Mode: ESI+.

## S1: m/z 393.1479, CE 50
55.0176/136 (C3H3O+);
69.0696/157 (C5H9+);
84.0806/126 (C5H10N+);
86.0962/478 (C5H12N+);
88.0391/958 (C3H6NO2+);
96.0442/155 (C5H6NO+);
108.0442/169 (C6H6NO+);
112.0754/165 (C6H10NO+);
121.1009/177 (C9H13+);
131.0489/156 (C9H7O+);
141.0002/241 (C6H5O2S+);
149.0053/205 (C8H5OS+);
159.0438/499 (C10H7O2+);
163.0211/165 (C9H7OS+);
173.0054/223;
175.0209/181 (C10H7OS+);
179.0159/1000 (C9H7O2S+);
188.0464/186 (C11H8O3+•);
189.0544/792 (C11H9O3+);
191.0159/520 (C10H7O2S+);
194.0268/728 (C9H8NO2S+);
199.0211/280 (C12H7OS+);
203.0159/347 (C11H7O2S+);
217.0316/252 (C12H9O2S+);
219.0109/813 (C11H7O3S+);
221.0265/246 (C11H9O3S+);
245.0265/179 (C13H9O3S+);
262.0532/423 (C13H12NO3S+)
-> Likely formula C19H24N2O5S ([M+H]+, ion C19H25N2O5S+). A better scan would help confirm this.

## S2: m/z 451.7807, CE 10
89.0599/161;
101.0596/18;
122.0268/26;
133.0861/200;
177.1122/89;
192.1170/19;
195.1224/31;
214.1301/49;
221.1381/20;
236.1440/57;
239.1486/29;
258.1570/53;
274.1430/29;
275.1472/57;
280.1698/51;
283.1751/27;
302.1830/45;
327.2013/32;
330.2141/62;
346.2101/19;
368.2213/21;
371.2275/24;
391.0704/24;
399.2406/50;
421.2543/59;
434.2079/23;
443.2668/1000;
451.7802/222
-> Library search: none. No confident formula. Small ions: 133.0861 C6H13O3+, 89.0599 C4H9O2+. Often a marker: 133.0861 (polyethylene glycol unit), 89.0599 (polyethylene glycol unit); isomers are possible.

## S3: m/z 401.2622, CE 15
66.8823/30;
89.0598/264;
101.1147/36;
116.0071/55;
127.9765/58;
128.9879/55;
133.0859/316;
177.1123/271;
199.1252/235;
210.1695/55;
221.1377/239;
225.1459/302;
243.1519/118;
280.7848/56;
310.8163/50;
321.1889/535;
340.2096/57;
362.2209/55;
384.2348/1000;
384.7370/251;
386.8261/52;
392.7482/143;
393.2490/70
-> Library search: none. No confident formula. Precursor loses NH3 to 384.2348. Small ions: 133.0859 C6H13O3+, 89.0598 C4H9O2+. Often a marker: 133.0859 (polyethylene glycol unit), 89.0598 (polyethylene glycol unit); isomers are possible.

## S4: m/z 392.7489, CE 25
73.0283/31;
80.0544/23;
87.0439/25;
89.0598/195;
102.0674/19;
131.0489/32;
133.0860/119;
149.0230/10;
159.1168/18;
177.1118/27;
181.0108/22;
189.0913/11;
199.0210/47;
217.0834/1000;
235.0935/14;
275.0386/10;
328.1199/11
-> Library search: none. No confident formula. Small ions: 133.0860 C6H13O3+, 89.0598 C4H9O2+. Often a marker: 89.0598 (polyethylene glycol unit); isomers are possible.

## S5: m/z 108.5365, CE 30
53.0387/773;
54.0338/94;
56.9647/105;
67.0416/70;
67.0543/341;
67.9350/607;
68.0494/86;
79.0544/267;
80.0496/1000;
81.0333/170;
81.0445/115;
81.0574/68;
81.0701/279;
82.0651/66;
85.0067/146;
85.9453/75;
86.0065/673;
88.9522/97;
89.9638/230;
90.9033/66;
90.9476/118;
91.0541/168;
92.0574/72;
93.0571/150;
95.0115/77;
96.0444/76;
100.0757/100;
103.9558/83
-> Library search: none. No confident formula.

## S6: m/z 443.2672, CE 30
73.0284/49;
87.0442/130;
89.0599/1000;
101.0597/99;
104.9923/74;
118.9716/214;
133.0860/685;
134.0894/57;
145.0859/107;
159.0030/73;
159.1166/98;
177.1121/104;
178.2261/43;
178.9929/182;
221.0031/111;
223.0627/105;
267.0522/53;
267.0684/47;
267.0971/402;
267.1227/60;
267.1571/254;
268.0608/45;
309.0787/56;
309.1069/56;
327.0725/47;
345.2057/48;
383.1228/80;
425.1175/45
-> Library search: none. No confident formula. Small ions: 145.0859 C7H13O3+, 133.0860 C6H13O3+, 101.0597 C5H9O2+, 89.0599 C4H9O2+, 87.0442 C4H7O2+. Often a marker: 133.0860 (polyethylene glycol unit), 89.0599 (polyethylene glycol unit); isomers are possible.

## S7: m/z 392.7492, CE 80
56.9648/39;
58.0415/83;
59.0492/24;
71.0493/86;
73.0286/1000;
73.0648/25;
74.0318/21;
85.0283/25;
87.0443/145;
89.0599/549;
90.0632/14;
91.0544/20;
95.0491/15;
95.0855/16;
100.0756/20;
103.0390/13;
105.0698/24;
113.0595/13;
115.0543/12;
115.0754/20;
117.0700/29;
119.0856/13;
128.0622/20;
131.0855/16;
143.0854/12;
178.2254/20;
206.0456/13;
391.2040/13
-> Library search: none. No confident formula. Small ions: 89.0599 C4H9O2+, 87.0443 C4H7O2+, 73.0286 C3H5O2+, 71.0493 C4H7O+. Often a marker: 89.0599 (polyethylene glycol unit); isomers are possible.

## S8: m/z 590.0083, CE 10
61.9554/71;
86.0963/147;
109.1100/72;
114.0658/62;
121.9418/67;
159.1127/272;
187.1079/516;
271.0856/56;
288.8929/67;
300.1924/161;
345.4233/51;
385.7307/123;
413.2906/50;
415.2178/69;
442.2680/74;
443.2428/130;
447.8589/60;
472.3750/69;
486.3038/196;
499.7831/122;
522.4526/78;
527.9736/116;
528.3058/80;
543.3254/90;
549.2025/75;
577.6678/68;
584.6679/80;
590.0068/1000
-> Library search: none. No confident formula. Small ions: 159.1127 C7H15N2O2+, 86.0963 C5H12N+. Often a marker: 86.0963 (leucine or isoleucine immonium); isomers are possible.

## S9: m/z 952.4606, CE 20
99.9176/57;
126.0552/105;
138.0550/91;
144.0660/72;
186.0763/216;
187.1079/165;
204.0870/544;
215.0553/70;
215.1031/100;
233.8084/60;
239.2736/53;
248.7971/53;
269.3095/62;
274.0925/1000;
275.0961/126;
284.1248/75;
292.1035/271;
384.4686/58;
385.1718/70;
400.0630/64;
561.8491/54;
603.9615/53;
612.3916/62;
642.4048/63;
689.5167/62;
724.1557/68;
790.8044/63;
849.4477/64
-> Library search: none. No confident formula. Small ions: 144.0660 C6H10NO3+, 138.0550 C7H8NO2+, 126.0552 C6H8NO2+.

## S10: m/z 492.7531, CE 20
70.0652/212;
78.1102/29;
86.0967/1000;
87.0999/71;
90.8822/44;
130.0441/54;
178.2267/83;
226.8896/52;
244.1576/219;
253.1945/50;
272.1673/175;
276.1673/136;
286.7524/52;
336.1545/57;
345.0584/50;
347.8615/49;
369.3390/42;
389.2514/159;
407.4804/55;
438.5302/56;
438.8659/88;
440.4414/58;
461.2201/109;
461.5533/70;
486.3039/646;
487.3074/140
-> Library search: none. No confident formula. Small ions: 86.0967 C5H12N+, 70.0652 C4H8N+. Often a marker: 86.0967 (leucine or isoleucine immonium), 70.0652 (proline immonium); isomers are possible.

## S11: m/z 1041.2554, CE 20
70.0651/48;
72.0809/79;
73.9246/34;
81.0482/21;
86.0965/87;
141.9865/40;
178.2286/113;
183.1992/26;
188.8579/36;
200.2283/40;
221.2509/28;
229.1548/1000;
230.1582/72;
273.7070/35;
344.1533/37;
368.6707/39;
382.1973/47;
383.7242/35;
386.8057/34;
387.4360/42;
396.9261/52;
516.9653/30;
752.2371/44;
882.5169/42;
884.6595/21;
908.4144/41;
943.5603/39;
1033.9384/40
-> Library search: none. No confident formula. Small ions: 86.0965 C5H12N+, 72.0809 C4H10N+.

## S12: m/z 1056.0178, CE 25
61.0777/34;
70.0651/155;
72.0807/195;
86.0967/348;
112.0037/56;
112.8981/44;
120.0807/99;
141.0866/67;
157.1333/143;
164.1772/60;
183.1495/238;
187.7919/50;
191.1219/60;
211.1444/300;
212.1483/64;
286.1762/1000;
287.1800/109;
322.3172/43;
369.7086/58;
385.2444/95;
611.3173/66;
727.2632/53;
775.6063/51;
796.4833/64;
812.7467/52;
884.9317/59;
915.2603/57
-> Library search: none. No confident formula. Small ions: 120.0807 C8H10N+, 86.0967 C5H12N+, 72.0807 C4H10N+, 70.0651 C4H8N+. Often a marker: 86.0967 (leucine or isoleucine immonium), 70.0651 (proline immonium); isomers are possible.

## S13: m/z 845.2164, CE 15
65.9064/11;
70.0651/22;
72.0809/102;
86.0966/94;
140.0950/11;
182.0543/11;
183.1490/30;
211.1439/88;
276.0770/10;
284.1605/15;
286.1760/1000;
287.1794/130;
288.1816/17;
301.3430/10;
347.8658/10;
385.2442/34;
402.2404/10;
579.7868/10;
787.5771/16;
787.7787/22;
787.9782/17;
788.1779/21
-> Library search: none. No confident formula. Small ions: 86.0966 C5H12N+, 72.0809 C4H10N+.

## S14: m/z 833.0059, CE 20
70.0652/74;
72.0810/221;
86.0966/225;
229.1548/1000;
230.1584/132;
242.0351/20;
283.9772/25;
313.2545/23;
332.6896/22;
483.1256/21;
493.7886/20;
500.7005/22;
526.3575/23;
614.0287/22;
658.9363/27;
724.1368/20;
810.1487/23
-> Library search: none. No confident formula. Small ions: 86.0966 C5H12N+, 72.0810 C4H10N+, 70.0652 C4H8N+. Often a marker: 86.0966 (leucine or isoleucine immonium); isomers are possible.

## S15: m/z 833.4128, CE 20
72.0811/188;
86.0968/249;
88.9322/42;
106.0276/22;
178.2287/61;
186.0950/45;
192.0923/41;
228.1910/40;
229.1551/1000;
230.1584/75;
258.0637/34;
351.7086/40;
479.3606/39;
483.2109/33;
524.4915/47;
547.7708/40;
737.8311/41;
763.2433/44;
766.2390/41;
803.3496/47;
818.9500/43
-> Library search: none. No confident formula. Small ions: 86.0968 C5H12N+, 72.0811 C4H10N+. Often a marker: 86.0968 (leucine or isoleucine immonium); isomers are possible.

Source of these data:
Source given for the study: Homo sapiens
Project: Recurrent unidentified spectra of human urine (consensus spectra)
